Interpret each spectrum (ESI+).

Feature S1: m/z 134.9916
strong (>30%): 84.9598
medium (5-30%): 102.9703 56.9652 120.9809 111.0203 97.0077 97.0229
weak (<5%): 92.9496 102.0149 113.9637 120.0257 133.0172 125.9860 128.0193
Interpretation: Reads as inorganic or metal-containing ion. A better scan would help confirm this. Confidence 0.78. RT = 1.8 min

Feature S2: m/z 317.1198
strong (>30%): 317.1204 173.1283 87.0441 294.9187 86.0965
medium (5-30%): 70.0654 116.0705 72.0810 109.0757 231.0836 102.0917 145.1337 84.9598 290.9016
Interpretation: Low-mass fragments fit 116.0705 C5H10NO2+, 109.0757 C6H9N2+, 102.0917 C5H12NO+, 87.0441 C4H7O2+, 86.0965 C5H12N+, 72.0810 C4H10N+, 70.0654 C4H8N+. RT = 1.9 min

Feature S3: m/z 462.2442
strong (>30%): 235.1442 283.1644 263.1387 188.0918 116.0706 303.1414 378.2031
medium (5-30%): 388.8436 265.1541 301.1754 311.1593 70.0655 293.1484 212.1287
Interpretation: Likely formula C20H35N3O9 ([M+H]+, ion C20H36N3O9+). Confidence 0.84. RT = 1.8 min.
Candidates for C20H35N3O9 [M+H]+, with the chance of each: CC(C)CC(NC(=O)C(C)NCC(=O)C(O)C(O)C(O)CO)C(=O)N1CCCC1C(=O)O (in silico) 0.07; CCC(C)C(NC(=O)C(C)NCC(=O)C(O)C(O)C(O)CO)C(=O)N1CCCC1C(=O)O (in silico) 0.05; other 0.88
Fragment ions: 378.2031 C19H28N3O5+ loss of CH8O4; 311.1593 C15H23N2O5+; 303.1414 C12H21N3O6+•; 301.1754 C14H25N2O5+; 283.1644 C14H23N2O4+; 265.1541 C14H21N2O3+; 235.1442 C13H19N2O2+; 212.1287 C11H18NO3+; 188.0918 C8H14NO4+; 116.0706 C5H10NO2+; 70.0655 C4H8N+

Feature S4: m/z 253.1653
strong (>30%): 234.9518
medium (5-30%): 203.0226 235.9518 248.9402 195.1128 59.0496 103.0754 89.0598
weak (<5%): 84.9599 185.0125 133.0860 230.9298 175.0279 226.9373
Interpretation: Ion formula C11H25O6+; adduct and structure open. Some main peaks are unassigned, so the spectrum may be mixed. RT = 1.9 min

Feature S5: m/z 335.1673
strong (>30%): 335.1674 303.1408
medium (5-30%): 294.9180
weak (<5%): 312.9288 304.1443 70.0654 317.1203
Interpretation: Likely formula C13H28O8 ([M+Na]+, ion C13H28NaO8+). This ion alone may not settle the call. Confidence 0.74. RT = 1.7 min.
Fragment ions: 335.1674 precursor; 303.1408 C12H24NaO7+ loss of CH4O

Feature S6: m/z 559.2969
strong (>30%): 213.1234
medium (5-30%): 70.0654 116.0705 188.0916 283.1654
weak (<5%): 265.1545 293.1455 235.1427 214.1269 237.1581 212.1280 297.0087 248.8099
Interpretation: Low-mass fragments fit 116.0705 C5H10NO2+, 70.0654 C4H8N+. RT = 1.8 min

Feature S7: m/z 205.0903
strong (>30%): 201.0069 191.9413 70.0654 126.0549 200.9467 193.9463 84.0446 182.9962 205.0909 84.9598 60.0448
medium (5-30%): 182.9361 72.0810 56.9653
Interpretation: No annotation. RT = 1.8 min

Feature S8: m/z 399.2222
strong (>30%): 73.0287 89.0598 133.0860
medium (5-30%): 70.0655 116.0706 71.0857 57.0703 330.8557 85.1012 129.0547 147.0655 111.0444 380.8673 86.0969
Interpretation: Low-mass fragments fit 129.0547 C6H9O3+, 116.0706 C5H10NO2+, 111.0444 C6H7O2+, 89.0598 C4H9O2+, 86.0969 C5H12N+, 85.1012 C6H13+, 73.0287 C3H5O2+, 71.0857 C5H11+, 70.0655 C4H8N+, 57.0703 C4H9+. RT = 1.8 min

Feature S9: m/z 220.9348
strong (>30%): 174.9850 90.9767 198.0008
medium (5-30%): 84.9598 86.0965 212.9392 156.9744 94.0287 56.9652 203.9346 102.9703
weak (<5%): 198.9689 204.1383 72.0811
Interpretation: Reads as inorganic or metal-containing ion. Confidence 0.80. RT = 1.8 min

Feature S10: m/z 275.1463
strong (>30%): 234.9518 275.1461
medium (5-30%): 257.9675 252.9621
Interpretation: Ion formula C11H24NaO6+; adduct and structure open. This ion alone may not settle the call. Some main peaks are unassigned, so the spectrum may be mixed. RT = 1.9 min

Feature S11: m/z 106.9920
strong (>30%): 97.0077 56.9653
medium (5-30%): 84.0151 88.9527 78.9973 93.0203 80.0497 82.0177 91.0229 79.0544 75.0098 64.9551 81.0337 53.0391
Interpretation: Reads as calcium adduct ion (CaC3H3N2+). Confidence 0.55. RT = 1.9 min

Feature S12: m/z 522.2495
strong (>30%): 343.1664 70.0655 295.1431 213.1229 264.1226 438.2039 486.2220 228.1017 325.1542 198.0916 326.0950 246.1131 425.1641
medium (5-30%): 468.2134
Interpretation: Low-mass fragments fit 70.0655 C4H8N+. RT = 1.8 min

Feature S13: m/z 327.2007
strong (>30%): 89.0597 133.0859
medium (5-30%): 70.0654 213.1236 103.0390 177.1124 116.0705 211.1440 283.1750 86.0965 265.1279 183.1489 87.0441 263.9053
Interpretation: Low-mass fragments fit 116.0705 C5H10NO2+, 103.0390 C4H7O3+, 89.0597 C4H9O2+, 87.0441 C4H7O2+, 86.0965 C5H12N+, 70.0654 C4H8N+. RT = 1.7 min

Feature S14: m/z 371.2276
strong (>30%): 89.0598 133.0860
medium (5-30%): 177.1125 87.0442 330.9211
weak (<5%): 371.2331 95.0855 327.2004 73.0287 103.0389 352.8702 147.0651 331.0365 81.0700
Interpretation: [M+H]+ of C16H34O9, probably Octaethylene glycol, OCCOCCOCCOCCOCCOCCOCCOCCO. Class: Organooxygen compounds. Confidence 0.88. RT = 1.8 min.
Candidates for C16H34O9 [M+H]+, with the chance of each: Octaethylene glycol, OCCOCCOCCOCCOCCOCCOCCOCCO 0.88; other 0.12
Fragment ions: 327.2004 C14H31O8+ loss of C2H4O; 177.1125 C8H17O4+ from *CCOCCOCCOCCO; 95.0855 C7H11+; 89.0598 C4H9O2+ from *CCOCCO; 87.0442 C4H7O2+; 73.0287 C3H5O2+

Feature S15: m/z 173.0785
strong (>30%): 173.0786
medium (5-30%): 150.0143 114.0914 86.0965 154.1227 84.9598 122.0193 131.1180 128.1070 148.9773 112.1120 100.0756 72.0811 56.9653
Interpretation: Low-mass fragments fit 100.0756 C5H10NO+. RT = 1.9 min

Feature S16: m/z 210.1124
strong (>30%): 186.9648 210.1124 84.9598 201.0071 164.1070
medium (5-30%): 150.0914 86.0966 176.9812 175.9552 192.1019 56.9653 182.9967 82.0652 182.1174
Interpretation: Ion formula C11H16NO3+; adduct and structure open. A better scan would help confirm this. RT = 1.8 min

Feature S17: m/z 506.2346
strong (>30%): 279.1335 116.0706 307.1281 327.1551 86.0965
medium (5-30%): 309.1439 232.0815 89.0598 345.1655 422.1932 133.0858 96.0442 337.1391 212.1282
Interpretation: Likely formula C21H35N3O11 ([M+H]+, ion C21H36N3O11+). Confidence 0.90. RT = 1.9 min.
Candidates for C21H35N3O11 [M+H]+, with the chance of each: CC(C)CC(NC(=O)C(CC(=O)O)NCC(=O)C(O)C(O)C(O)CO)C(=O)N1CCCC1C(=O)O (in silico) 0.08; CCC(C)C(NC(=O)C(CC(=O)O)NCC(=O)C(O)C(O)C(O)CO)C(=O)N1CCCC1C(=O)O (in silico) 0.04; other 0.88
Fragment ions: 422.1932 C20H28N3O7+ loss of CH8O4; 345.1655 C15H25N2O7+; 327.1551 C15H23N2O6+; 309.1439 C15H21N2O5+; 279.1335 C14H19N2O4+; 232.0815 C9H14NO6+; 212.1282 C11H18NO3+; 116.0706 C5H10NO2+; 96.0442 C5H6NO+; 89.0598 C4H9O2+; 86.0965 C5H12N+

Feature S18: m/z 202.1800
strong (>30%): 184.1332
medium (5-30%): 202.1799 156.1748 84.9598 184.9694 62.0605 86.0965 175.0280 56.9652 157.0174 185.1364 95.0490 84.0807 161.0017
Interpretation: Likely formula C11H23NO2 ([M+H]+, ion C11H24NO2+). Some main peaks are unassigned, so the spectrum may be mixed. RT = 1.8 min

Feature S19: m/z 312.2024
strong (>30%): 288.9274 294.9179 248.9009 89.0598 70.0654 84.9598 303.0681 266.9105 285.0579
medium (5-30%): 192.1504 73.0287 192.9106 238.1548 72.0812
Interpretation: Low-mass fragments fit 89.0598 C4H9O2+, 73.0287 C3H5O2+, 72.0812 C4H10N+, 70.0654 C4H8N+. RT = 1.9 min

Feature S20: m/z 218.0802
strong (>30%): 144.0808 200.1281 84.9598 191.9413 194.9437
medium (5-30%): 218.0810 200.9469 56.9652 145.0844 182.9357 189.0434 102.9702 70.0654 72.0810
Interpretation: Precursor loses C2H2O3 to 144.0808. Low-mass fragments fit 144.0808 C10H10N+, 72.0810 C4H10N+, 70.0654 C4H8N+. RT = 1.7 min

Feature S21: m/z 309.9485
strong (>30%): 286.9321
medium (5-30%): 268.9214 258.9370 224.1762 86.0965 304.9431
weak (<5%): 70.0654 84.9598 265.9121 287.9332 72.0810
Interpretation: Reads as inorganic or metal-containing ion. Confidence 0.80. RT = 1.8 min

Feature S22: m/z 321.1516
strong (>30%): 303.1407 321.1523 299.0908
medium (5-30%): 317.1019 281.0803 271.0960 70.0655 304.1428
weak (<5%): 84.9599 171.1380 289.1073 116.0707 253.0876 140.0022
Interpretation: Ion formula probably C12H26NaO8+. This ion alone may not settle the call. RT = 1.7 min

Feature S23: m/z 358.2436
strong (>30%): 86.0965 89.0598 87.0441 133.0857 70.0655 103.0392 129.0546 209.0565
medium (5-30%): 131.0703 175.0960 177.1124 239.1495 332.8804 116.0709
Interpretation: Low-mass fragments fit 131.0703 C6H11O3+, 129.0546 C6H9O3+, 116.0709 C5H10NO2+, 103.0392 C4H7O3+, 89.0598 C4H9O2+, 87.0441 C4H7O2+, 86.0965 C5H12N+, 70.0655 C4H8N+. RT = 1.8 min

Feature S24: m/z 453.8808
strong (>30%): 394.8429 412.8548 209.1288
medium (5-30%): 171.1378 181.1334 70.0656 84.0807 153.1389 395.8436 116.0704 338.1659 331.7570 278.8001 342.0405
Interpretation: Reads as inorganic or metal-containing ion. Confidence 0.80. RT = 1.8 min

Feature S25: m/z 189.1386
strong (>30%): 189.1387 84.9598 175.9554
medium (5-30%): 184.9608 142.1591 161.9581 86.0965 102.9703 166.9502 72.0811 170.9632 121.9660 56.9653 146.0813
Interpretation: No annotation. RT = 1.9 min

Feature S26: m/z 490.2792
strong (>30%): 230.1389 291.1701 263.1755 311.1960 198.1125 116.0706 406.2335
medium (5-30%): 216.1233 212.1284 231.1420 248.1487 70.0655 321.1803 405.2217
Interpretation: Low-mass fragments fit 116.0706 C5H10NO2+, 70.0655 C4H8N+. RT = 1.9 min

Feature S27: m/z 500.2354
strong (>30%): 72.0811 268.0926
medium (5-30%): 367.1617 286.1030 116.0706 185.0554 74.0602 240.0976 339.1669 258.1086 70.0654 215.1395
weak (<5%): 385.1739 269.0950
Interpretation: Ion formula probably C21H34N5O9+. Confidence 0.69. RT = 1.8 min.
Fragment ions: 367.1617 C16H23N4O6+; 339.1669 C15H23N4O5+; 286.1030 C11H16N3O6+; 268.0926 C11H14N3O5+; 258.1086 C10H16N3O5+; 240.0976 C10H14N3O4+; 215.1395 C10H19N2O3+; 185.0554 C7H9N2O4+; 116.0706 C5H10NO2+; 74.0602 C3H8NO+; 72.0811 C4H10N+; 70.0654 C4H8N+

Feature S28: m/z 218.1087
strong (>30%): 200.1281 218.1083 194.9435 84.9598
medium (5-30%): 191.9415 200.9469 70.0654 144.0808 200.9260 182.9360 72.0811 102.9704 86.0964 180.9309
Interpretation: Unassigned. RT = 1.8 min

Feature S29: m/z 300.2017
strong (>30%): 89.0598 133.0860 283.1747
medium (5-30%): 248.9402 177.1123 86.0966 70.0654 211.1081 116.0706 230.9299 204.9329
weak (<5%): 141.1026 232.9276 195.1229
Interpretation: [M+NH4]+ of C12H26O7; best candidate, uncertain: Hexaethylene glycol, OCCOCCOCCOCCOCCOCCO. Class: Organooxygen compounds. Confidence 0.68. RT = 1.9 min.
Candidates for C12H26O7 [M+NH4]+, with the chance of each: Hexaethylene glycol, OCCOCCOCCOCCOCCOCCO 0.68; other 0.32
Fragment ions: 283.1747 C12H27O7+ loss of NH3; 89.0598 C4H9O2+

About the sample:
Species: Homo sapiens
MS platform: Q Exactive
Study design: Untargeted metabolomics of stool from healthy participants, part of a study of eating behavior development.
Extract: ethanol-water (9:1)
Material: stool
Method: C18 RP-UHPLC, Q Exactive, positive mode
Clinical group: healthy
Dataset: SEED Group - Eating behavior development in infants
